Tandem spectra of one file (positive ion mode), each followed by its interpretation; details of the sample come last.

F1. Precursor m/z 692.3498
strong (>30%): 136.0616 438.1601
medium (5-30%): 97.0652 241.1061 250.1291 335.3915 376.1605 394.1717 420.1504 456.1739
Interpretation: The ion is C32H54NO15+. This scan alone may not settle the call. Eluted at 305 s.
Peak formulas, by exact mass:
- 456.1739 C17H30NO13+
- 438.1601 C17H28NO12+
- 420.1504 C17H26NO11+
- 394.1717 C16H28NO10+
- 376.1605 C16H26NO9+
- 250.1291 C10H20NO6+
- 241.1061 C12H17O5+
- 97.0652 C6H9O+

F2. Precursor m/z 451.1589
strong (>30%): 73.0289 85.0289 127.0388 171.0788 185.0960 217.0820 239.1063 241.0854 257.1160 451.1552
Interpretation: Fragments with one fitting formula: 85.0289 C4H5O2+, 73.0289 C3H5O2+. Tentative formulas, best first: C21H22F3N4O4+ 0.12. Eluted at 297 s.

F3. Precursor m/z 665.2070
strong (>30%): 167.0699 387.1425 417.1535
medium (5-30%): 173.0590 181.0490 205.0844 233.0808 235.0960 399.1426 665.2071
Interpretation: Likely formula C31H36O16 ([M+H]+, ion C31H37O16+). Likely class: Lignan glycosides. Eluted at 263 s.
Peak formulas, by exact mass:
- 665.2071 C31H37O16+ (precursor)
- 417.1535 C22H25O8+
- 399.1426 C22H23O7+
- 387.1425 C21H23O7+
- 235.0960 C13H15O4+
- 233.0808 C13H13O4+
- 181.0490 C9H9O4+
- 173.0590 C11H9O2+
- 167.0699 C9H11O3+

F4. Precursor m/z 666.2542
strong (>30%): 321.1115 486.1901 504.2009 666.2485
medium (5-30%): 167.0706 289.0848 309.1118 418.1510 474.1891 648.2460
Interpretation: Neutral losses: C6H10O5 to 504.2009, C6H12O6 to 486.1901. Tentative formulas, best first: C35H40NO12+ 0.65. Top candidate: [M+H]+ of C35H39NO12. Under C35H40NO12+: main product ions: 648.2460 C35H38NO11+, 504.2009 C29H30NO7+, 486.1901 C29H28NO6+, 418.1510 C21H24NO8+, 321.1115 C20H17O4+, 309.1118 C19H17O4+, 289.0848 C19H13O3+, 167.0706 C9H11O3+. Eluted at 273 s.

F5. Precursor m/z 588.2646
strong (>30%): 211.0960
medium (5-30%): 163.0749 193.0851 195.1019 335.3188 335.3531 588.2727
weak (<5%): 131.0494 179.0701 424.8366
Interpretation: Tentatively COc1cc(C(O)C(CO)Oc2c(OC)cc(CCCO)cc2OC)ccc1OC1OC(CO)C(O)C(O)C1O or a related isomer (C27H38O13, [M+NH4]+). Likely class: Lignan glycosides. Eluted at 259 s.
Peak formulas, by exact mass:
- 588.2727 C27H42NO13+ (precursor)
- 211.0960 C11H15O4+
- 195.1019 C11H15O3+
- 193.0851 C11H13O3+
- 179.0701 C10H11O3+
- 163.0749 C10H11O2+
- 131.0494 C9H7O+

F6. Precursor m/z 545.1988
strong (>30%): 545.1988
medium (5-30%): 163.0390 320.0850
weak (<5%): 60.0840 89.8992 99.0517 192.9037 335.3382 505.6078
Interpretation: Best ion formula, uncertain: C26H34NaO11+. This scan alone may not settle the call. Eluted at 284 s.

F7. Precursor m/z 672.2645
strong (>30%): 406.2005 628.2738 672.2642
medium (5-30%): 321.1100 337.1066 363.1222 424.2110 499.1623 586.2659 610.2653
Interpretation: Neutral losses: CO2 to 628.2738, C3H2O3 to 586.2659. Eluted at 262 s.

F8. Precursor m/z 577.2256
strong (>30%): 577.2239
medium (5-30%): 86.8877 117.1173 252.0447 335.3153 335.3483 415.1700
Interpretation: Best ion formula, uncertain: C27H38NaO12+. This scan alone may not settle the call. Eluted at 268 s.

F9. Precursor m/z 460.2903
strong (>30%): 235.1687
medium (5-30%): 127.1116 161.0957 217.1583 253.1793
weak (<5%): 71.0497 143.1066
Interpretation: Likely formula C23H38O8 ([M+NH4]+, ion C23H42NO8+). Eluted at 304 s.
Peak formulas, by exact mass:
- 253.1793 C15H25O3+
- 235.1687 C15H23O2+
- 217.1583 C15H21O+
- 161.0957 C11H13O+
- 127.1116 C8H15O+
- 71.0497 C4H7O+

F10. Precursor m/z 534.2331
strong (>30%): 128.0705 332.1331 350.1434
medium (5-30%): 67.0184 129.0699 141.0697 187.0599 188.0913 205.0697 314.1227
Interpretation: Tentative formulas, best first: C27H36NO10+ 0.75. Under C27H36NO10+: main product ions: 350.1434 C14H24NO9+, 332.1331 C14H22NO8+, 314.1227 C14H20NO7+, 188.0913 C8H14NO4+, 187.0599 C8H11O5+, 141.0697 C11H9+, 129.0699 C10H9+, 67.0184 C4H3O+. Eluted at 299 s.

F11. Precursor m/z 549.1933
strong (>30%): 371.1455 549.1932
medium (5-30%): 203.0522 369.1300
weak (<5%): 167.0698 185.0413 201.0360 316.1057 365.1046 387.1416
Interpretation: Best ion formula, uncertain: C25H34NaO12+. Eluted at 288 s.
Peak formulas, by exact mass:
- 549.1932 C25H34NaO12+ (precursor)
- 387.1416 C19H24NaO7+
- 371.1455 C19H24NaO6+
- 369.1300 C19H22NaO6+
- 365.1046 C12H22NaO11+
- 203.0522 C6H12NaO6+
- 185.0413 C6H10NaO5+
- 167.0698 C9H11O3+

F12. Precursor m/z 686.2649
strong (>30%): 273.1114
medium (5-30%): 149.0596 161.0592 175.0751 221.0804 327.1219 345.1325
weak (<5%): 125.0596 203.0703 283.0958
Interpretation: Tentatively COc1cc(C2Oc3c(OC)cc(C=COC4OC(CO)C(O)C(O)C4O)cc3C2CO)ccc1OC1OC(CO)C(O)C(O)C1O or a related isomer (C31H40O16, [M+NH4]+). Likely class: 2-arylbenzofuran flavonoids. Eluted at 294 s.
Peak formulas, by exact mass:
- 345.1325 C19H21O6+
- 327.1219 C19H19O5+
- 273.1114 C16H17O4+
- 221.0804 C12H13O4+
- 203.0703 C12H11O3+
- 175.0751 C11H11O2+
- 161.0592 C10H9O2+
- 149.0596 C9H9O2+
- 125.0596 C7H9O2+
Candidates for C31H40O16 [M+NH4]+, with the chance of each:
- COc1cc(C2Oc3c(OC4OC(CO)C(O)C(O)C4O)cc(CCC=O)cc3C2CO)ccc1OC1OC(CO)C(O)C(O)C1O (in silico) (0.07)
- COc1cc(C2Oc3c(OC)cc(C=COC4OC(CO)C(O)C(O)C4O)cc3C2CO)ccc1OC1OC(CO)C(O)C(O)C1O (0.06)
- none of these (0.87)

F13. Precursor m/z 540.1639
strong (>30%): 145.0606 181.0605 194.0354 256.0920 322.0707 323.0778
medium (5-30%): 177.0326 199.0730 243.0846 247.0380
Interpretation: Fragments with one fitting formula: 145.0606 C5H9N2O3+. Eluted at 271 s.

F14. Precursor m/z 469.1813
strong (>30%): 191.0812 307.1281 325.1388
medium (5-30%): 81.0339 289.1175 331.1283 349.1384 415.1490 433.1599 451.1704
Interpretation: Best ion formula, uncertain: C21H29N2O10+. Eluted at 265 s.
Peak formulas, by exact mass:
- 451.1704 C21H27N2O9+ loss of H2O
- 433.1599 C21H25N2O8+ loss of 2 H2O
- 415.1490 C21H23N2O7+ loss of 3 H2O
- 349.1384 C17H21N2O6+
- 331.1283 C17H19N2O5+
- 325.1388 C15H21N2O6+
- 307.1281 C15H19N2O5+
- 289.1175 C15H17N2O4+
- 191.0812 C10H11N2O2+
- 81.0339 C5H5O+

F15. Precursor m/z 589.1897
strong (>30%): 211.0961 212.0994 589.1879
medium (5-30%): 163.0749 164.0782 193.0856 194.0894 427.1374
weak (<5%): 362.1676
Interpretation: Likely formula C27H34O13 ([M+Na]+, ion C27H34NaO13+). Eluted at 249 s.
Peak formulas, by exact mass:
- 589.1879 C27H34NaO13+ (precursor)
- 427.1374 C21H24NaO8+
- 211.0961 C11H15O4+
- 193.0856 C11H13O3+
- 163.0749 C10H11O2+

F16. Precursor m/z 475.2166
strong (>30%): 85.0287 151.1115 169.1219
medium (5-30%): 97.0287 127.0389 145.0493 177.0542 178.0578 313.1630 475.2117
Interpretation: Best ion formula, uncertain: C22H35O11+. Eluted at 306 s.
Peak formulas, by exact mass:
- 177.0542 C10H9O3+
- 169.1219 C10H17O2+
- 151.1115 C10H15O+
- 145.0493 C6H9O4+
- 127.0389 C6H7O3+
- 97.0287 C5H5O2+
- 85.0287 C4H5O2+

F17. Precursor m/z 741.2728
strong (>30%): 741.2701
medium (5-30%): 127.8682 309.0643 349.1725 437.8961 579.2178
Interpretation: The ion is C36H46NaO15+. This ion alone may not settle the call. Eluted at 268 s.

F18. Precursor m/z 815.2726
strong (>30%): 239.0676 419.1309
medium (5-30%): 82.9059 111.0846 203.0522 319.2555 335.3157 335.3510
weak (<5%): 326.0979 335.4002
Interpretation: Best ion formula, uncertain: C38H48NaO18+. Eluted at 255 s.
Peak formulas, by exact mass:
- 419.1309 C19H24NaO9+
- 239.0676 C13H12NaO3+
- 203.0522 C6H12NaO6+

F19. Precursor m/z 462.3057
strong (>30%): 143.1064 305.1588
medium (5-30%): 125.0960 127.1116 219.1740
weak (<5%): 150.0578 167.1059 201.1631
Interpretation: Likely formula C23H40O8 ([M+NH4]+, ion C23H44NO8+). This scan alone may not settle the call. Eluted at 286 s.
Peak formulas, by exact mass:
- 305.1588 C14H25O7+
- 219.1740 C15H23O+
- 201.1631 C15H21+
- 143.1064 C8H15O2+
- 127.1116 C8H15O+
- 125.0960 C8H13O+

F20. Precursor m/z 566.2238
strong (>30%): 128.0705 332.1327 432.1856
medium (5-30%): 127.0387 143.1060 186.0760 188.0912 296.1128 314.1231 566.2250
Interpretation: Best ion formula, uncertain: C27H36NO12+. This scan alone may not settle the call. Eluted at 296 s.
Peak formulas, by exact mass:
- 566.2250 C27H36NO12+ (precursor)
- 432.1856 C19H30NO10+
- 332.1327 C14H22NO8+
- 314.1231 C14H20NO7+
- 296.1128 C14H18NO6+
- 188.0912 C8H14NO4+
- 186.0760 C8H12NO4+
- 143.1060 C8H15O2+
- 127.0387 C6H7O3+

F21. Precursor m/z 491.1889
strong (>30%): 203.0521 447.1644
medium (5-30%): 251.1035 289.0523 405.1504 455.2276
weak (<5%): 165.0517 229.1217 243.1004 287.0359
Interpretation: Tentative formulas, best first: C23H32NaO10+ 0.57. Top candidate: [M+Na]+ of C23H32O10. Under C23H32NaO10+: main product ions: 405.1504 C19H26NaO8+, 289.0523 C9H14NaO9+, 251.1035 C15H16NaO2+, 203.0521 C6H12NaO6+, 165.0517 C7H10NaO3+. Eluted at 305 s.

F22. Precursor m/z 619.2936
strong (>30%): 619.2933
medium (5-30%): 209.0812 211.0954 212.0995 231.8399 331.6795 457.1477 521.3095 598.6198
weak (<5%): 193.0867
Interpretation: The ion is C27H48NaO14+. This scan alone may not settle the call. Eluted at 257 s.

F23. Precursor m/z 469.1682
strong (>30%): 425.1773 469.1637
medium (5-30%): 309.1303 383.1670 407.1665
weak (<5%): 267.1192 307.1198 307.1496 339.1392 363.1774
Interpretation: Neutral losses: CO2 to 425.1773, C3H2O3 to 383.1670. Eluted at 288 s.

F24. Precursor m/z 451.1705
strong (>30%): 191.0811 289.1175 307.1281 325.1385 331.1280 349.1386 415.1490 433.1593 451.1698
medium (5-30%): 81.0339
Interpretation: Best ion formula, uncertain: C21H27N2O9+. This ion alone may not settle the call. Eluted at 266 s.
Peak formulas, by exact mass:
- 451.1698 C21H27N2O9+ (precursor)
- 433.1593 C21H25N2O8+ loss of H2O
- 415.1490 C21H23N2O7+ loss of 2 H2O
- 349.1386 C17H21N2O6+
- 331.1280 C17H19N2O5+
- 325.1385 C15H21N2O6+
- 307.1281 C15H19N2O5+
- 289.1175 C15H17N2O4+
- 191.0811 C10H11N2O2+
- 81.0339 C5H5O+

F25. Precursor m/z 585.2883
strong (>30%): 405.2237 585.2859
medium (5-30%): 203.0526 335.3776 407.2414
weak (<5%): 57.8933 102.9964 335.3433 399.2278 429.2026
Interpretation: Likely formula C27H46O12 ([M+Na]+, ion C27H46NaO12+). Likely class: Prenol lipids. This scan alone may not settle the call. Eluted at 296 s.
Peak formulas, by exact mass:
- 585.2859 C27H46NaO12+ (precursor)
- 405.2237 C21H34NaO6+
- 203.0526 C6H12NaO6+

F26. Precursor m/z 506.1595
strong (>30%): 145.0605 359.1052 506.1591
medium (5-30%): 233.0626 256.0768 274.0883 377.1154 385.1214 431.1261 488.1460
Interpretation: Neutral losses: C2H5NO2 to 431.1261. Tentative formulas, best first: C24H21FN7O5+ 0.83; C23H28N3O8S+ 0.16. Top candidate: [M+H]+ of C24H20FN7O5. Under C24H21FN7O5+: main product ions: 488.1460 C24H19FN7O4+, 431.1261 C22H16FN6O3+, 145.0605 C5H9N2O3+. Eluted at 292 s.

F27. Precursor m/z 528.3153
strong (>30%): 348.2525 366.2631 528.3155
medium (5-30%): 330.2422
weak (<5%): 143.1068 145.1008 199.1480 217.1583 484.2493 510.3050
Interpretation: Likely formula C27H45NO9 ([M+H]+, ion C27H46NO9+). Eluted at 306 s.
Peak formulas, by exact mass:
- 528.3155 C27H46NO9+ (precursor)
- 510.3050 C27H44NO8+ loss of H2O
- 366.2631 C21H36NO4+
- 348.2525 C21H34NO3+
- 330.2422 C21H32NO2+
- 217.1583 C15H21O+
- 199.1480 C15H19+
- 145.1008 C11H13+

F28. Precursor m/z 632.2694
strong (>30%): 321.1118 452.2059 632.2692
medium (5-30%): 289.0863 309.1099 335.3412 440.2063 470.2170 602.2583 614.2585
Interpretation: Likely formula C32H41NO12 ([M+H]+, ion C32H42NO12+). Eluted at 260 s.
Peak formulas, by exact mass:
- 632.2692 C32H42NO12+ (precursor)
- 614.2585 C32H40NO11+ loss of H2O
- 602.2583 C31H40NO11+ loss of CH2O
- 470.2170 C26H32NO7+
- 452.2059 C26H30NO6+
- 440.2063 C25H30NO6+
- 321.1118 C20H17O4+
- 289.0863 C19H13O3+

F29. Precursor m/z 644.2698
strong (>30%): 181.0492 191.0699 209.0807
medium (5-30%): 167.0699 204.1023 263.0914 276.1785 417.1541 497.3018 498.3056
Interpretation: Likely formula C33H38O12 ([M+NH4]+, ion C33H42NO12+). Eluted at 290 s.
Peak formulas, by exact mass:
- 417.1541 C22H25O8+
- 263.0914 C14H15O5+
- 209.0807 C11H13O4+
- 204.1023 C12H14NO2+
- 191.0699 C11H11O3+
- 181.0492 C9H9O4+
- 167.0699 C9H11O3+

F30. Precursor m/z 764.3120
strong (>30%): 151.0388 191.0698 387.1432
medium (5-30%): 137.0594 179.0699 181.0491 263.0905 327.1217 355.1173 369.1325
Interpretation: Tentatively COc1cc(C2OC(c3cc(OC)c(OC(CO)C(O)c4ccc(OC5OC(CO)C(O)C(O)C5O)c(OC)c4)c(OC)c3)C3COCC23)ccc1O or a related isomer (C37H46O16, [M+NH4]+). Likely class: Lignan glycosides. Eluted at 302 s.
Peak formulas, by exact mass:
- 387.1432 C21H23O7+
- 369.1325 C21H21O6+
- 355.1173 C20H19O6+
- 327.1217 C19H19O5+
- 263.0905 C14H15O5+
- 191.0698 C11H11O3+
- 181.0491 C9H9O4+
- 179.0699 C10H11O3+
- 151.0388 C8H7O3+
- 137.0594 C8H9O2+

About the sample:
Organism or sample type: Chamaemelum nobile
Instrument: Orbitrap Fusion
Setting: botanical garden, adult live plants
Material: flower
Title: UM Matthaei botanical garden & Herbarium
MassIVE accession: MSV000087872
